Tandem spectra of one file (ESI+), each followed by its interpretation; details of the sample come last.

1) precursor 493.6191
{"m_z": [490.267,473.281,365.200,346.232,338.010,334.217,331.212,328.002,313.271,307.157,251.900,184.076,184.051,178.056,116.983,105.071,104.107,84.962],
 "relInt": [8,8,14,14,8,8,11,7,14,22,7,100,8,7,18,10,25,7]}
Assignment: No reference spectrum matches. Formula: undetermined. Low-mass fragments fit 105.071 C8H9+, 104.107 C5H14NO+. It comes off at 6.1 min.

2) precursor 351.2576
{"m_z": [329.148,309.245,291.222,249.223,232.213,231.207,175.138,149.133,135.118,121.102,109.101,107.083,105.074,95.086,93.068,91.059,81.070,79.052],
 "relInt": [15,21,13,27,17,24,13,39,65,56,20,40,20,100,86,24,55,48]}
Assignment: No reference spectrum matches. Formula: undetermined. Precursor loses C2H2O to 309.245. Low-mass fragments fit 149.133 C11H17+, 121.102 C9H13+, 109.101 C8H13+, 95.086 C7H11+, 81.070 C6H9+. It comes off at 6.2 min.

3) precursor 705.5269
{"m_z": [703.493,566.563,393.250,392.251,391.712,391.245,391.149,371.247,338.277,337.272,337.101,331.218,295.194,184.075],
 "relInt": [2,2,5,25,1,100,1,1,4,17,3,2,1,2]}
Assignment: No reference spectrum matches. Ranked ion formulas (unconfirmed): C37H73N2O10+ (80% of fragment height). It comes off at 6.6 min.

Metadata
Source: Homo sapiens
MS platform: impact
Study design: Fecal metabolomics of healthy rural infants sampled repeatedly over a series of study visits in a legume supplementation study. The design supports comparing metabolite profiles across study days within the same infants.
Time: day 6
Material: feces
Clinical group: healthy
Method: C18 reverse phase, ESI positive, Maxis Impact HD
Extract: ethanol-water (9:1)
Title: Malawi Legume Study
